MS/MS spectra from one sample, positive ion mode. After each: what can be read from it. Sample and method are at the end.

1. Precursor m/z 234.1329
69.0701:18[C5H9+ (C5H11NO5 lost)] 70.0654:22[C4H8N+ (C6H12O5 lost)] 72.0816:12[C4H10N+ (C6H10O5 lost)] 84.0808:23[C5H10N+ (C5H10O5 lost)] 86.0964:60[C5H12N+ (C5H8O5 lost)] 88.0402:10[C3H6NO2+ (C7H14O3 lost)] 104.0705:100[C4H10NO2+ (C6H10O3 lost)] 110.0714:14 129.1038:10 130.0515:9 147.1152:9 153.0910:18[C9H13O2+ (CH7NO3 lost)] 156.0790:24 177.0573:9 179.1093:9 202.1104:10 208.0605:69 216.1255:9
Tentatively Methyl pantothenate, COC(=O)CCNC(=O)C(O)C(C)(C)CO (C10H19NO5, [M+H]+). Retention time: 94 s.
Ranked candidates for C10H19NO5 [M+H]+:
- Methyl pantothenate, COC(=O)CCNC(=O)C(O)C(C)(C)CO 53%
- CC(CC(=O)O)NC(=O)C(O)C(C)(C)CO 3%
- other 44%

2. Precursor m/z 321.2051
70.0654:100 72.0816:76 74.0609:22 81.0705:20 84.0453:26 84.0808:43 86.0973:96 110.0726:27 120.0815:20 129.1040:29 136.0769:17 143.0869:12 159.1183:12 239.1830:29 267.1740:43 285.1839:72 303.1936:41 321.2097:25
Neutral losses: H2O to 303.1936, 2 H2O to 285.1839, 3 H2O to 267.1740. Fragments with one fitting formula: 120.0815 C8H10N+, 86.0973 C5H12N+, 84.0808 C5H10N+, 84.0453 C4H6NO+, 81.0705 C6H9+, 74.0609 C3H8NO+, 72.0816 C4H10N+, 70.0654 C4H8N+. Possible markers: 120.0815 (phenylalanine immonium), 86.0973 (leucine or isoleucine immonium), 84.0808 (lysine or pipecolate immonium). Retention time: 95 s.

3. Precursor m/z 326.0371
70.0654:9[C4H8N+] 86.0965:5 213.1231:6 232.0287:14[C9H6N5OS+ (C2H6O2S lost)] 233.0361:43[C9H7N5OS+•] 234.0425:8 246.0440:17[C10H8N5OS+ (CH4O2S lost)] 260.0229:16[C10H6N5O2S+ (CH6OS lost)] 261.0308:38[C10H7N5O2S+•] 262.0360:7 279.0239:8[C10H9N5OS2+•] 279.9952:6[C9H6N5O2S2+ (C2H6O lost)] 280.0304:6[C10H10N5OS2+ (CH2O2 lost)] 295.0184:11[C10H9N5O2S2+•] 308.0260:66[C11H10N5O2S2+ (H2O lost)] 309.0314:10 310.0214:5 326.0370:100[C11H12N5O3S2+ precursor]
[M+H]+ of C11H11N5O3S2, probably Urothion, CSc1c(C(O)CO)sc2nc3nc(N)[nH]c(=O)c3nc12. Class: Pteridines and derivatives. Retention time: 96 s.
Ranked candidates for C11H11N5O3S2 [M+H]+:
- Urothion, CSc1c(C(O)CO)sc2nc3nc(N)[nH]c(=O)c3nc12 77%
- other 23%

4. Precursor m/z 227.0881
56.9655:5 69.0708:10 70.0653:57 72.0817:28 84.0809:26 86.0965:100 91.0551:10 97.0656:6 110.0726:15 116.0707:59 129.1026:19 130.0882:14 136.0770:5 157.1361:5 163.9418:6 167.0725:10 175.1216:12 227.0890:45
Fragments with one fitting formula: 97.0656 C6H9O+, 91.0551 C7H7+, 69.0708 C5H9+. Candidate ion formulas, none certain: C7H19N2O2S2+ (70% of fragment height). Retention time: 97 s.

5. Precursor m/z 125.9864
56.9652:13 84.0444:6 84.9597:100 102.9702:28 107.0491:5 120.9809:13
Reads as calcium adduct ion (CaC3H4NO2+). Retention time: 97 s.

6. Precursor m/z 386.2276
70.0653:27[C4H8N+] 72.0816:15[C4H10N+] 84.0454:5[C4H6NO+] 84.0809:9[C5H10N+] 86.0973:24[C5H12N+] 87.0560:5[C3H7N2O+] 88.0401:5[C3H6NO2+] 95.0615:5[C5H7N2+] 110.0713:38[C5H8N3+] 112.0871:7[C5H10N3+] 116.0721:6 129.1026:8[C6H13N2O+] 156.0789:15 175.1215:5 215.1430:4[C15H19O+ (C3H13N3O5 lost)] 229.1549:7[C11H21N2O3+ (C7H11NO3 lost)] 340.2229:25[C17H30N3O4+ (CH2O2 lost)] 386.2283:100[C18H32N3O6+ precursor]
Ion C18H32N3O6+, likely [M+H]+ of C18H31N3O6; structure open. Retention time: 98 s.

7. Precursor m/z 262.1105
67.0546:12[C5H7+ (C6H13NO4S lost)] 69.0701:7[C5H9+ (C6H11NO4S lost)] 70.0654:12[C4H8N+ (C7H12O4S lost)] 81.0700:5[C6H9+ (C5H11NO4S lost)] 84.0808:7[C5H10N+ (C6H10O4S lost)] 86.0964:7[C5H12N+ (C6H8O4S lost)] 104.0528:6[C4H10NS+ (C7H10O4 lost)] 109.1012:100[C8H13+ (C3H7NO4S lost)] 110.0713:5 110.1045:10 116.0707:18[C5H10NO2+ (C6H10O2S lost)] 120.0808:15[C8H10N+ (C3H10O4S lost)] 123.1168:22[C9H15+ (C2H5NO4S lost)] 126.0221:22[C2H8NO3S+ (C9H12O lost)] 178.0533:6[C6H12NO3S+ (C5H8O lost)] 206.0483:17[C7H12NO4S+ (C4H8 lost)] 259.0385:6 262.1103:16[C11H20NO4S+ precursor]
Ion formula probably C11H20NO4S+. Retention time: 98 s.

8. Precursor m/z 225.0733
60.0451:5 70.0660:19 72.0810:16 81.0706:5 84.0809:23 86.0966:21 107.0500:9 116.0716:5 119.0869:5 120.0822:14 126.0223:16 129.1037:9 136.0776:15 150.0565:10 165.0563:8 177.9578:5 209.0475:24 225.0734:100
Fragments with one fitting formula: 81.0706 C6H9+, 72.0810 C4H10N+, 60.0451 C2H6NO+. Retention time: 99 s.

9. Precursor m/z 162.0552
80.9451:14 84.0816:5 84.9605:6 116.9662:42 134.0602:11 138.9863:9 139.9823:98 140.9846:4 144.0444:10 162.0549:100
Ion formula C9H8NO2+; adduct and structure open. A better scan would help confirm this. Much of the strong signal is not assigned to this ion. Retention time: 99 s.

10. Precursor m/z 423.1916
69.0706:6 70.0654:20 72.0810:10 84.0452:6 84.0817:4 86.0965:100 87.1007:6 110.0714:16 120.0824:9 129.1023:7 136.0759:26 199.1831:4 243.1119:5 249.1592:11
Fragments with one fitting formula: 86.0965 C5H12N+, 84.0452 C4H6NO+, 72.0810 C4H10N+, 70.0654 C4H8N+, 69.0706 C5H9+. Possible markers: 86.0965 (leucine or isoleucine immonium), 70.0654 (proline immonium). Retention time: 99 s.

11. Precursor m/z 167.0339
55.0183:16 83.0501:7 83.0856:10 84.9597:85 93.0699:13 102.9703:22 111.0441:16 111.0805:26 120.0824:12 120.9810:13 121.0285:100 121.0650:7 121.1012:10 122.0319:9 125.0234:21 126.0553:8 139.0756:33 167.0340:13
Neutral losses: C2H2O to 125.0234, CH2O2 to 121.0285. Fragments with one fitting formula: 83.0501 C5H7O+, 55.0183 C3H3O+. Retention time: 100 s.

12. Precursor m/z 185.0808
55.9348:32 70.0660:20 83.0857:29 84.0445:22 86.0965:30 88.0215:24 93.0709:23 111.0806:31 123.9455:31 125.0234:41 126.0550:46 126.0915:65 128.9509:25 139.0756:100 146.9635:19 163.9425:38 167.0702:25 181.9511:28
Neutral losses: H2O to 167.0702, CH2O2 to 139.0756, C2H2O3 to 111.0806. Fragments with one fitting formula: 93.0709 C7H9+, 83.0857 C6H11+. Retention time: 101 s.

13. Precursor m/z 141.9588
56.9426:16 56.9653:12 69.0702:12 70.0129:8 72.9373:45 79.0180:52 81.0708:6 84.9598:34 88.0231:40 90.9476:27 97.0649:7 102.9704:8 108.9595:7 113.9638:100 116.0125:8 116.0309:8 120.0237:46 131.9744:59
Likely inorganic or metal-containing ion. Retention time: 101 s.

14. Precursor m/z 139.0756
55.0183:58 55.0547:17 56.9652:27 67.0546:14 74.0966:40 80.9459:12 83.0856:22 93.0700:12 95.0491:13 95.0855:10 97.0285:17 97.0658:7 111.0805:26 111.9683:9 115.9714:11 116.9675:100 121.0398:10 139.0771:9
Ion formula C8H11O2+; adduct and structure open. Retention time: 102 s.

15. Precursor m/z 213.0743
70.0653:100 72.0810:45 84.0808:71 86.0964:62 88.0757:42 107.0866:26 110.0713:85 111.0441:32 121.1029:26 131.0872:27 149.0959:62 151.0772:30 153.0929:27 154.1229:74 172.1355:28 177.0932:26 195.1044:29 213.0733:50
Fragments with one fitting formula: 70.0653 C4H8N+. Possible markers: 70.0653 (proline immonium). Retention time: 102 s.

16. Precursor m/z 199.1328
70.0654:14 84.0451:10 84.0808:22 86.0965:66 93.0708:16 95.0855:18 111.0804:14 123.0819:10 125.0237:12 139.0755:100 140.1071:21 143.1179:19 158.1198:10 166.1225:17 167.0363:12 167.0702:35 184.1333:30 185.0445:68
Fragments with one fitting formula: 95.0855 C7H11+, 93.0708 C7H9+. Retention time: 103 s.

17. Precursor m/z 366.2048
70.0653:35[C4H8N+] 72.0810:61[C4H10N+] 74.0602:18[C3H8NO+] 84.0452:21[C4H6NO+] 84.0816:24[C5H10N+] 86.0964:84[C5H12N+] 102.0549:22[C4H8NO2+] 110.0713:58[C5H8N3+] 120.0808:100[C8H10N+] 129.1024:16[C6H13N2O+] 130.0864:25[C6H12NO2+] 136.0775:27 166.0885:13 173.0950:26 219.1493:27[C13H19N2O+ (C5H9NO4 lost)] 223.1551:34[C10H23O5+ (C8H5N3 lost)] 233.1644:18[C14H21N2O+ (C4H7NO4 lost)] 251.1494:37
Tentatively Val-Thr-Phe, CC(C)C(N)C(=O)NC(C(=O)NC(Cc1ccccc1)C(=O)O)C(C)O or a related isomer (C18H27N3O5, [M+H]+). Retention time: 103 s.

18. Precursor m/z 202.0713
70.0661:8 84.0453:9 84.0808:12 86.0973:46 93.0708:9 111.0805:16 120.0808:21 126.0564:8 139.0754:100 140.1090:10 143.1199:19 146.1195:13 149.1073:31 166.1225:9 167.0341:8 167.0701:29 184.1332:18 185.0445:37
Ion formula probably C8H12NO5+. Retention time: 104 s.

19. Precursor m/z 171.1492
55.0546:11[C4H7+ (C5H12N2O lost)] 69.0702:8[C5H9+ (C4H10N2O lost)] 72.0446:56[C3H6NO+ (C6H13N lost)] 83.0856:18[C6H11+ (C3H8N2O lost)] 84.0808:14[C5H10N+ (C4H9NO lost)] 86.0965:16[C5H12N+ (C4H7NO lost)] 89.0709:93[C3H9N2O+ (C6H10 lost)] 107.9516:8 109.1013:8[C8H13+ (CH6N2O lost)] 111.0451:8 122.0192:18 125.0963:9[C8H13O+ (CH6N2 lost)] 125.9613:11 130.9665:17 148.9770:47 150.0142:33 154.1246:15 171.1490:100[C9H19N2O+ precursor]
Tentatively 3-Cyclohexyl-1,1-dimethylurea, CN(C)C(=O)NC1CCCCC1 (C9H18N2O, [M+H]+). Retention time: 105 s.
Ranked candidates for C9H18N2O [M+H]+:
- 3-Cyclohexyl-1,1-dimethylurea, CN(C)C(=O)NC1CCCCC1 60%
- other 40%

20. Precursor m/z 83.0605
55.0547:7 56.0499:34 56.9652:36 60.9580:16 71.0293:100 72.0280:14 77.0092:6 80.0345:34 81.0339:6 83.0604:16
Ion formula probably C4H7N2+. The call may need more than this one scan. Much of the strong signal is not assigned to this ion. Retention time: 106 s.

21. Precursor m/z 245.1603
85.0396:98[C3H5N2O+ (C7H16N2O2 lost)] 86.0964:100[C5H12N+ (C5H9N3O3 lost)] 87.0996:7 132.1020:5[C6H14NO2+ (C4H7N3O lost)] 142.1227:5[C8H16NO+ (C2H5N3O2 lost)] 185.1285:16[C9H17N2O2+ (CH4N2O lost)]
Ion formula probably C10H21N4O3+. The call may need more than this one scan. Retention time: 106 s.

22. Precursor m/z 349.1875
70.0654:27[C4H8N+] 72.0810:9[C4H10N+] 84.0807:8[C5H10N+] 86.0964:21[C5H12N+] 110.0711:6[C5H8N3+] 120.0808:6[C8H10N+] 129.1024:7[C6H13N2O+] 136.0775:5 161.0984:6 173.1311:11 188.0734:5 203.1059:5[C13H15O2+ (C4H10N4O2 lost)] 288.1700:21[C16H22N3O2+ (CH3NO2 lost)] 289.1784:4 303.1804:100[C16H23N4O2+ (CH2O2 lost)] 304.1861:24 305.1968:6[C16H25N4O2+ (CO2 lost)] 349.1865:97[C17H25N4O4+ precursor]
Ion formula probably C17H25N4O4+. This ion alone may not settle the call. Retention time: 106 s.

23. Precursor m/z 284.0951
70.0653:31[C4H8N+] 72.0809:18[C4H10N+] 84.0808:17[C5H10N+] 86.0964:27[C5H12N+ (C8H6O4S lost)] 110.0725:7 116.0706:31[C5H10NO2+ (C8H8O2S lost)] 129.1026:8 130.0865:8[C6H12NO2+ (C7H6O2S lost)] 134.0964:13[C9H12N+ (C4H6O4S lost)] 136.0775:13 139.0502:25 143.1178:9 150.0569:10 220.0788:32[C12H14NOS+ (CH2O2 + H2O lost)] 221.0820:6 266.0844:30[C13H16NO3S+ (H2O lost)] 267.0891:6 284.0941:100[C13H18NO4S+ precursor]
Tentatively O=C(O)C(CCS)NC(Cc1ccccc1)C(=O)O (C13H17NO4S, [M+H]+). Retention time: 107 s.
Ranked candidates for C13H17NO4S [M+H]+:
- O=C(O)C(CCS)NC(Cc1ccccc1)C(=O)O 66%
- other 34%

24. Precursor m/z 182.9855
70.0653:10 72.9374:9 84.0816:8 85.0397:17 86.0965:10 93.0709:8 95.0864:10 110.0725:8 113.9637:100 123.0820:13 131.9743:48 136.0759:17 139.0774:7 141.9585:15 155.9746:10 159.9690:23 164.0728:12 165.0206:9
Reads as iron adduct ion (FeC5H7N2O2+). Retention time: 108 s.

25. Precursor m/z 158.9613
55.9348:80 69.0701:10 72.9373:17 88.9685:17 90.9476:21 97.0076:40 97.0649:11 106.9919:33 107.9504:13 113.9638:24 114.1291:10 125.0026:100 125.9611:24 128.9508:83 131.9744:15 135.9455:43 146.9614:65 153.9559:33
Likely inorganic or metal-containing ion. Retention time: 109 s.

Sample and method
Organism or sample type: Mus musculus
Instrument: Q-Exactive
Preparation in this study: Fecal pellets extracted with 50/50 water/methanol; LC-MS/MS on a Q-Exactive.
This injection: setting: On counter; medium: high-fat diet; latitude and longitude as deposited: 32.84 N, 117.26 W; material: feces; dose: 6 weeks; treatment: room air control; extract: 50/50 water/methanol; cage: 7; genotype: LDLR knockout; time: collection 6
Dataset: Mouse Fecal Metabolites
